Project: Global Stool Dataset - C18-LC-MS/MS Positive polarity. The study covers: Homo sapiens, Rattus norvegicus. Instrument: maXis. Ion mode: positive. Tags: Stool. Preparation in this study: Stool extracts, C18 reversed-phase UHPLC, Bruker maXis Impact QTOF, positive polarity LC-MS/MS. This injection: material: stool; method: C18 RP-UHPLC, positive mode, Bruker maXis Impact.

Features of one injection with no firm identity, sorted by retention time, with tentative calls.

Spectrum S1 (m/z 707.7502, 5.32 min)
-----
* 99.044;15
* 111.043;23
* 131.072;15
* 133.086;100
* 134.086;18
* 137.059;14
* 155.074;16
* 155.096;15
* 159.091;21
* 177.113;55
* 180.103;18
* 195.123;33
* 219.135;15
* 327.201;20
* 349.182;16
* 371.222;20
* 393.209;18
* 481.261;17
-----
Low-mass fragments fit 159.091 C10H11N2+, 133.086 C6H13O3+, 99.044 C5H7O2+. No formula scored well. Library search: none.

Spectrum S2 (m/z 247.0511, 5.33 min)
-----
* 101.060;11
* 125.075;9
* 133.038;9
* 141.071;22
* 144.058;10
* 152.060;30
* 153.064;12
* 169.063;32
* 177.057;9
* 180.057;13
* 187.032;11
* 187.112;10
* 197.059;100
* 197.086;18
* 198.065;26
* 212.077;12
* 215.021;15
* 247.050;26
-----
Best ion formula, uncertain: C14H12ClO2+.

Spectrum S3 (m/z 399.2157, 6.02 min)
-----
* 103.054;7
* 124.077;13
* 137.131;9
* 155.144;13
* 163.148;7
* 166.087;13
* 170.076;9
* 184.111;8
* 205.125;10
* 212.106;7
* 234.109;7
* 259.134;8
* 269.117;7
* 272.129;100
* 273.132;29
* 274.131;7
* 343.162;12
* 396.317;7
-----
Low-mass fragments fit 163.148 C12H19+, 103.054 C8H7+. No formula scored well. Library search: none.

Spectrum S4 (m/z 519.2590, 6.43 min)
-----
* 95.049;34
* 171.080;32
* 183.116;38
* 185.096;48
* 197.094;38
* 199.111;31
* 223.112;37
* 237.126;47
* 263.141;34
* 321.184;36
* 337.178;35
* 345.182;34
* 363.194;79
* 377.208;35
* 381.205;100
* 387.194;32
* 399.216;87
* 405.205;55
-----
Ion C28H39O9+, likely [M+H]+ of C28H38O9; structure open.
Candidates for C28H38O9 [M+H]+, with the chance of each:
- 9% CC(=O)OC1CC(=O)OC(C)(C)C2CC(O)C3(C)C4C(=O)CC(c5ccoc5)C4(C)C(O)C(O)C3C12C
- 9% CC(=O)OC1CC2C(C)(C)OC(=O)CC(O)C2(C)C2C(O)C(O)C3(C)C(c4ccoc4)CC(=O)C3C12C (in silico)
- 82% not listed
Peak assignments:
- 405.205 C26H29O4+
- 399.216 C24H31O5+
- 387.194 C26H27O3+
- 381.205 C24H29O4+
- 337.178 C22H25O3+
- 321.184 C22H25O2+
- 263.141 C19H19O+
- 237.126 C17H17O+
- 223.112 C16H15O+
- 199.111 C14H15O+
- 197.094 C14H13O+
- 185.096 C13H13O+
- 183.116 C14H15+
- 171.080 C12H11O+
- 95.049 C6H7O+

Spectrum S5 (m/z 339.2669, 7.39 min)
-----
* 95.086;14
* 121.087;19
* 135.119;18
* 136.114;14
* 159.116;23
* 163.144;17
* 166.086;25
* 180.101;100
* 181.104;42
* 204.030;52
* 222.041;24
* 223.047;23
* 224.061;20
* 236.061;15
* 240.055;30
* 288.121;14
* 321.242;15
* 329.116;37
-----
Low-mass fragments fit 163.144 C7H19N2O2+, 159.116 C12H15+. No formula scored well. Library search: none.

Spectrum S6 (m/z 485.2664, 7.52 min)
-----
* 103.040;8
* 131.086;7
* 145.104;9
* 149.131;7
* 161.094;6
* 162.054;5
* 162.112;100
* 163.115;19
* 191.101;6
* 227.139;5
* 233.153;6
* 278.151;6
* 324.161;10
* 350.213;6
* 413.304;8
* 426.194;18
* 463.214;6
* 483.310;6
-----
Neutral losses: C3H9N to 426.194. Low-mass fragments fit 162.112 C7H16NO3+, 149.131 C11H17+, 131.086 C10H11+. No formula scored well. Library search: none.
